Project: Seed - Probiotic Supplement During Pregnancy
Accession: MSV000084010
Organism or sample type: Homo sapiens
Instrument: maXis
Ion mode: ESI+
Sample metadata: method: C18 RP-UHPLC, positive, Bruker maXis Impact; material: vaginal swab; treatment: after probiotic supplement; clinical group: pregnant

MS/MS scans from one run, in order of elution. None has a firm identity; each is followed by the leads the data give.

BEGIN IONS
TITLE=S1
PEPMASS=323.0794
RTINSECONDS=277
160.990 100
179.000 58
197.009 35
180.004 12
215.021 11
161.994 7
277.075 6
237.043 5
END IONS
Reads as metal adduct ion. Confidence 0.71.

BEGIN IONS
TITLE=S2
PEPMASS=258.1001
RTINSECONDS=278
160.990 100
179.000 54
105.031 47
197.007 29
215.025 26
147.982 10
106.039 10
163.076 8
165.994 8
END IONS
Reads as metal adduct ion. Confidence 0.55.

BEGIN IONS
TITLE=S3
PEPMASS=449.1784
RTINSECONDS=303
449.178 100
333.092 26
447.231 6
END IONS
Ion formula probably C21H30NaO9+. This scan alone may not settle the call. Confidence 0.70.
Peak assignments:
  449.178 = C21H30NaO9+ precursor
  333.092 = C15H18NaO7+ loss of C6H12O2

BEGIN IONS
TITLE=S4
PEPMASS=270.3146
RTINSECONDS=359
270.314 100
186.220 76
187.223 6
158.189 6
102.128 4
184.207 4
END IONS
The ion is C18H40N+. This scan alone may not settle the call.

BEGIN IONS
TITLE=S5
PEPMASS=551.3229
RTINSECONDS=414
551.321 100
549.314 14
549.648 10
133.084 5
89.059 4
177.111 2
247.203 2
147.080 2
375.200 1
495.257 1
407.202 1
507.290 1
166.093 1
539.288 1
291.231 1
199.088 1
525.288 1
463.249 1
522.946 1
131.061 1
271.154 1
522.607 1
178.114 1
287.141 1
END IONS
Losses from the precursor: C4H8 to 495.257. Small ions: 89.059 C4H9O2+. No formula scored well. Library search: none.

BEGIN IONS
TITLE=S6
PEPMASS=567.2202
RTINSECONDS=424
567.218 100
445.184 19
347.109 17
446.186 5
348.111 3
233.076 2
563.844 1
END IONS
C29H36NaO10+; most likely C29H36O10 as [M+Na]+. No structure assigned. This scan alone may not settle the call. Confidence 0.77.
Peak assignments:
  567.218 = C29H36NaO10+ precursor
  233.076 = C11H14NaO4+

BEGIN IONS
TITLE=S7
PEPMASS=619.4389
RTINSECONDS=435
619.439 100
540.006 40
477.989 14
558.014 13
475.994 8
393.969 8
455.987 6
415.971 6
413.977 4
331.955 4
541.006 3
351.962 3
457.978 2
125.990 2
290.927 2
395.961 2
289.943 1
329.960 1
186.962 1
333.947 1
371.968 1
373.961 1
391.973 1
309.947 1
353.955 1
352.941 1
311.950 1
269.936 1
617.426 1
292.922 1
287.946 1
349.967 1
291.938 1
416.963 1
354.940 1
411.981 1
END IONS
Ion formula probably C31H64NaO10+. This ion alone may not settle the call.

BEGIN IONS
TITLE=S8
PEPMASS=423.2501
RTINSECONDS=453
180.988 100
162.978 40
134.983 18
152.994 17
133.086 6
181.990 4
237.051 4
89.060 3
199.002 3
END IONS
Tentatively dibutyl 2-dibutoxyphosphorylbutanedioate, CCCCOC(=O)CC(C(=O)OCCCC)P(=O)(OCCCC)OCCCC (C20H39O7P, [M+H]+). Likely class: Organic phosphonic acids and derivatives. Confidence 0.64.
Peak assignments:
  180.988 = C4H6O6P+
  162.978 = C4H4O5P+
  152.994 = C3H6O5P+
  134.983 = C3H4O4P+
  133.086 = C6H13O3+
Chance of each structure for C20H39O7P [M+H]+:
  dibutyl 2-dibutoxyphosphorylbutanedioate, CCCCOC(=O)CC(C(=O)OCCCC)P(=O)(OCCCC)OCCCC: 0.64
  other: 0.36

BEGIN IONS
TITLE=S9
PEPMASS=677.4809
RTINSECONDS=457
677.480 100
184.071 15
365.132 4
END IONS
Ion formula probably C35H70N2O8P+.
Peak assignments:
  677.480 = C35H70N2O8P+ precursor
  184.071 = C5H15NO4P+

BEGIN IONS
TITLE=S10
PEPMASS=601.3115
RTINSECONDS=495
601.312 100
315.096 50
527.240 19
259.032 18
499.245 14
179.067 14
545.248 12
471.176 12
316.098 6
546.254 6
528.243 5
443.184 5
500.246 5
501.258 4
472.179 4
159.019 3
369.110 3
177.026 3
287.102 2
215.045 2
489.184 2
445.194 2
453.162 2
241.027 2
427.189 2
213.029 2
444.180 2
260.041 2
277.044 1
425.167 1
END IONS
C28H51NaO10P+; most likely C28H51O10P as [M+Na]+. No structure assigned. Confidence 0.85.
Peak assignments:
  601.312 = C28H51NaO10P+ precursor
  545.248 = C24H43NaO10P+ loss of C4H8
  527.240 = C24H41NaO9P+ loss of C4H10O
  489.184 = C20H35NaO10P+ loss of C8H16
  471.176 = C20H33NaO9P+ loss of C8H18O
  443.184 = C19H33NaO8P+ loss of C9H18O2
  369.110 = C15H23NaO7P+
  179.067 = C8H12NaO3+
  159.019 = C4H9NaO3P+

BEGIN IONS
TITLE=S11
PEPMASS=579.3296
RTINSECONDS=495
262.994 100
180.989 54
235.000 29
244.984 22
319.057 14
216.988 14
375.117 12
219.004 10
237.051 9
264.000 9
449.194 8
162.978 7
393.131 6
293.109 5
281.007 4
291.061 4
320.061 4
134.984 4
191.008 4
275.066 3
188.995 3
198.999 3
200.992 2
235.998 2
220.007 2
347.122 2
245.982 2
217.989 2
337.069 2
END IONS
Ion formula probably C28H52O10P+. Confidence 0.67.
Peak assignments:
  449.194 = C20H34O9P+ loss of C8H18O
  393.131 = C16H26O9P+ loss of C12H26O
  262.994 = C8H8O8P+
  244.984 = C8H6O7P+
  237.051 = C8H14O6P+
  235.000 = C7H8O7P+
  219.004 = C7H8O6P+
  216.988 = C7H6O6P+
  180.989 = C4H6O6P+
  162.978 = C4H4O5P+

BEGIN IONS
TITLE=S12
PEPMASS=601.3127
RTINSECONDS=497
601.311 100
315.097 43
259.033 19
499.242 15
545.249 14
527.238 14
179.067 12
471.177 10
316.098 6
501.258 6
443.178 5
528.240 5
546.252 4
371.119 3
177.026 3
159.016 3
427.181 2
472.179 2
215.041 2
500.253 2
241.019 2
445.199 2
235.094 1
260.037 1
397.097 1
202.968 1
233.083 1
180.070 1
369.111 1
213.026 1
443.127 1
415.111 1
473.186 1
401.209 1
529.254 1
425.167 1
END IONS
C28H51NaO10P+; most likely C28H51O10P as [M+Na]+. No structure assigned. Confidence 0.84.
Peak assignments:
  601.311 = C28H51NaO10P+ precursor
  545.249 = C24H43NaO10P+ loss of C4H8
  527.238 = C24H41NaO9P+ loss of C4H10O
  471.177 = C20H33NaO9P+ loss of C8H18O
  443.178 = C19H33NaO8P+ loss of C9H18O2
  179.067 = C8H12NaO3+

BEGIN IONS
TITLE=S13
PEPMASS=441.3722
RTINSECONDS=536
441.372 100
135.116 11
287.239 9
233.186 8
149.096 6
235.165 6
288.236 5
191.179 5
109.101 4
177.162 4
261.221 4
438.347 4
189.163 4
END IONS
[M+H]+ of C30H48O2; a weak lead is 11-oxo-alpha-amyrin, CC1CCC2(C)CCC3(C)C(=CC(=O)C4C5(C)CCC(O)C(C)(C)C5CCC43C)C2C1C or something close to it. Likely class: Prenol lipids. Confidence 0.66.
Peak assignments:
  441.372 = C30H49O2+ precursor
  287.239 = C20H31O+ loss of C10H18O
  261.221 = C18H29O+ loss of C12H20O
  191.179 = C14H23+
  189.163 = C14H21+
  149.096 = C10H13O+
  135.116 = C10H15+
  109.101 = C8H13+
Chance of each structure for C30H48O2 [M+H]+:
  11-oxo-alpha-amyrin, CC1CCC2(C)CCC3(C)C(=CC(=O)C4C5(C)CCC(O)C(C)(C)C5CCC43C)C2C1C: 0.18
  11-oxo-beta-amyrin, CC1(C)CCC2(C)CCC3(C)C(=CC(=O)C4C5(C)CCC(O)C(C)(C)C5CCC43C)C2C1: 0.11
  other: 0.71

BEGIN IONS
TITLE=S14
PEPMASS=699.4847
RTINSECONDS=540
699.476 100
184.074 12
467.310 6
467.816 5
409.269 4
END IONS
A weak lead: PC 30:4, C38H68NO8P, [M+H]+. The selected precursor is its M+1 isotope peak. Confidence 0.50.

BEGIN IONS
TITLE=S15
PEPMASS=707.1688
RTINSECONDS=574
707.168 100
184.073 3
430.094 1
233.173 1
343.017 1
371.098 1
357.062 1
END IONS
Reads as siloxane background ion. This scan alone may not settle the call. Confidence 0.93.
